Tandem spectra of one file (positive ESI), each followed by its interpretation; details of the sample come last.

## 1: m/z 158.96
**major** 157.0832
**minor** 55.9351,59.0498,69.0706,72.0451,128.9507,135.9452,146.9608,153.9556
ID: No annotation. tR 10.1 min.

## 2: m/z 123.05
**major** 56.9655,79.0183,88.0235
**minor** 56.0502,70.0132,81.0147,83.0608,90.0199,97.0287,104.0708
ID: No annotation. tR 10.2 min.

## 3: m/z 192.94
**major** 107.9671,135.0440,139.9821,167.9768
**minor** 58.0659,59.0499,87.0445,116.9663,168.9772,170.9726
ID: No annotation. tR 10.4 min.

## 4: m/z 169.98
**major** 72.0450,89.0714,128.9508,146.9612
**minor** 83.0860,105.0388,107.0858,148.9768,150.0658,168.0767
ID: Unassigned. tR 10.4 min.

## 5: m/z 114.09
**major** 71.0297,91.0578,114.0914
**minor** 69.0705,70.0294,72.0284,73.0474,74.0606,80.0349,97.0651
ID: Fragments with one fitting formula: 97.0651 C6H9O+, 74.0606 C3H8NO+, 70.0294 C3H4NO+, 69.0705 C5H9+. tR 10.5 min.

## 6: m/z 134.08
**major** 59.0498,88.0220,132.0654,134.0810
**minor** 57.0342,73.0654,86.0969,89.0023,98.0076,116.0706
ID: Fragments with one fitting formula: 132.0654 C5H10NO3+, 116.0706 C5H10NO2+, 86.0969 C5H12N+, 73.0654 C4H9O+, 59.0498 C3H7O+. tR 10.0 min.

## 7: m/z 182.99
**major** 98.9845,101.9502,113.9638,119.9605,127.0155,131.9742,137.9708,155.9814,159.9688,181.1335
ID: Reads as inorganic or metal-containing ion. tR 10.2 min.

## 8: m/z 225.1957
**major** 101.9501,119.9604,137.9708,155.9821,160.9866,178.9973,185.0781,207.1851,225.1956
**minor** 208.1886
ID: Unassigned. tR 10.3 min.

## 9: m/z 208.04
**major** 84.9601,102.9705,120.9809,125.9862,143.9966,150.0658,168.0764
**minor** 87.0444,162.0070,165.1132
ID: Fragments with one fitting formula: 87.0444 C4H7O2+. tR 10.5 min.

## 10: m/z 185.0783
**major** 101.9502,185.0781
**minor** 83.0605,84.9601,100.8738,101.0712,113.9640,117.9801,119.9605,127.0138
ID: Fragments with one fitting formula: 83.0605 C4H7N2+. tR 10.2 min.

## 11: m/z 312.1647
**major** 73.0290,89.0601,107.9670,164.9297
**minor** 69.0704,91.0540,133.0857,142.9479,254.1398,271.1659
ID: Fragments with one fitting formula: 91.0540 C7H7+, 89.0601 C4H9O2+, 73.0290 C3H5O2+, 69.0704 C5H9+. Possible markers: 89.0601 (polyethylene glycol unit). tR 10.5 min.

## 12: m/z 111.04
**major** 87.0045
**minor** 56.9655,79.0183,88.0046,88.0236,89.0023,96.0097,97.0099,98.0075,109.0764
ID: Not annotated. tR 10.1 min.

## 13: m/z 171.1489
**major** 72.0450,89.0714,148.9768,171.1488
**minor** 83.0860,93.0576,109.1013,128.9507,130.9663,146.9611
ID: Fragments with one fitting formula: 109.1013 C8H13+, 89.0714 C3H9N2O+, 83.0860 C6H11+, 72.0450 C3H6NO+. tR 10.3 min.

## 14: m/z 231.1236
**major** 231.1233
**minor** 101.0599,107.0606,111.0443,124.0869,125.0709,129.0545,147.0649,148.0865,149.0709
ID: Fragments with one fitting formula: 129.0545 C6H9O3+, 125.0709 C6H9N2O+, 124.0869 C6H10N3+, 111.0443 C6H7O2+, 107.0606 C6H7N2+, 101.0599 C5H9O2+. tR 10.1 min.

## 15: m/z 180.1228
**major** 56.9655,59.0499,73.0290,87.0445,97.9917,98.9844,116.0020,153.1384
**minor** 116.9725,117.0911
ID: Fragments with one fitting formula: 117.0911 C6H13O2+, 59.0499 C3H7O+. tR 10.4 min.

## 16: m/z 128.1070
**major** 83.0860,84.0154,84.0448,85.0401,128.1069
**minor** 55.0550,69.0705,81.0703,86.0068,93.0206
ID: Fragments with one fitting formula: 84.0448 C4H6NO+, 83.0860 C6H11+, 81.0703 C6H9+, 69.0705 C5H9+. Possible markers: 84.0448 (glutamate or glutamine fragment). tR 10.3 min.

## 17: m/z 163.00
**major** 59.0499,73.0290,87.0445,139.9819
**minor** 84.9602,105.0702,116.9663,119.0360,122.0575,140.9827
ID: Unassigned. tR 10.3 min.

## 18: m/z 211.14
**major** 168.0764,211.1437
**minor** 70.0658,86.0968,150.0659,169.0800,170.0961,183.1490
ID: No confident match or formula. tR 10.1 min.

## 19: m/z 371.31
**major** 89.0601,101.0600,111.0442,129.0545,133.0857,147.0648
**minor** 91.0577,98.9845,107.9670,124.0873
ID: Fragments with one fitting formula: 124.0873 C6H10N3+, 111.0442 C6H7O2+, 101.0600 C5H9O2+, 89.0601 C4H9O2+. Possible markers: 89.0601 (polyethylene glycol unit). tR 10.5 min.

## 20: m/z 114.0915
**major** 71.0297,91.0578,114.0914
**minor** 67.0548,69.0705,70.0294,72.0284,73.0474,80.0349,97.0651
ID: Fragments with one fitting formula: 97.0651 C6H9O+, 70.0294 C3H4NO+, 69.0705 C5H9+, 67.0548 C5H7+. tR 10.0 min.

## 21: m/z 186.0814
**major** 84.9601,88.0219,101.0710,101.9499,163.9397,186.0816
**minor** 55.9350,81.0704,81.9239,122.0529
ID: Fragments with one fitting formula: 81.0704 C6H9+. tR 10.2 min.

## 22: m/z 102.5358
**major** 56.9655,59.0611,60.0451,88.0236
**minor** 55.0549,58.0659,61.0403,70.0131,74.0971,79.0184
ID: Unassigned. tR 10.4 min.

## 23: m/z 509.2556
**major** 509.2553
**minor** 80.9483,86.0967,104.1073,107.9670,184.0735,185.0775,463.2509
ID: Fragments with one fitting formula: 104.1073 C5H14NO+, 86.0967 C5H12N+. Possible markers: 104.1073 (choline). tR 10.1 min.

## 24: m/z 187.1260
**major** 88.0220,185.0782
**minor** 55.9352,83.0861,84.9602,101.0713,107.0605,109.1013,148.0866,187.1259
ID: Fragments with one fitting formula: 109.1013 C8H13+, 83.0861 C6H11+. tR 10.4 min.

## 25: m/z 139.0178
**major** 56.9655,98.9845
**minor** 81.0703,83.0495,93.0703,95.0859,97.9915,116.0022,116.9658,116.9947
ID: Unassigned. tR 10.3 min.

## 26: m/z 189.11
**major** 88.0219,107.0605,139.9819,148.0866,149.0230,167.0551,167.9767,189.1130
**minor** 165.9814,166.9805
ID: Fragments with one fitting formula: 107.0605 C6H7N2+. tR 10.3 min.

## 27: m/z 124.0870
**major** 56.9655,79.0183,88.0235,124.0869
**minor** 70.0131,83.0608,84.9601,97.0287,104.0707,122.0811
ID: Fragments with one fitting formula: 83.0608 C4H7N2+. tR 10.2 min.

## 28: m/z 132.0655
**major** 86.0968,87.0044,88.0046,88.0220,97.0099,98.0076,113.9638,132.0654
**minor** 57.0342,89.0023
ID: Fragments with one fitting formula: 57.0342 C3H5O+. tR 10.1 min.

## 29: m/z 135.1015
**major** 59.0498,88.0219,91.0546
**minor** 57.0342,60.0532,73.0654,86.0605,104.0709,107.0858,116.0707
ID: Fragments with one fitting formula: 73.0654 C4H9O+, 59.0498 C3H7O+. tR 10.3 min.

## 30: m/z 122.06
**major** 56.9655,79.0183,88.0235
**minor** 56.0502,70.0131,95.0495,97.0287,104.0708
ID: Fragments with one fitting formula: 79.0183 C5H3O+. tR 10.1 min.

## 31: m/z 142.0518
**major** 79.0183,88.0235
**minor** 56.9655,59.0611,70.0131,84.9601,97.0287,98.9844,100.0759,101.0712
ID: Fragments with one fitting formula: 79.0183 C5H3O+. tR 10.1 min.

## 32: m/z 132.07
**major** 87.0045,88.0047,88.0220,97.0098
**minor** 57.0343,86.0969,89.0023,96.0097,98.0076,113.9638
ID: No confident match or formula. tR 10.5 min.

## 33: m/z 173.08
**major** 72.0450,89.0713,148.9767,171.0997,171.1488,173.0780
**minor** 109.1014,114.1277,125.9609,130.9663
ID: Not annotated. tR 10.1 min.

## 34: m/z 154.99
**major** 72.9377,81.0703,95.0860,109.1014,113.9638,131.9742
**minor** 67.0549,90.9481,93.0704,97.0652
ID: No annotation. tR 10.3 min.

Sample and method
Source: Nostoc punctiforme
Mass spectrometer: Q Exactive
Preparation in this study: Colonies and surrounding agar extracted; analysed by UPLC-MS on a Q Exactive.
Strain: ATCC 29133 (PCC 73102)
Genotype: pks2 knockout
Extract: colony and surrounding agar
Medium: BG11 agar (with nitrogen)
Dataset: Nostoc punctiforme ATCC 29133
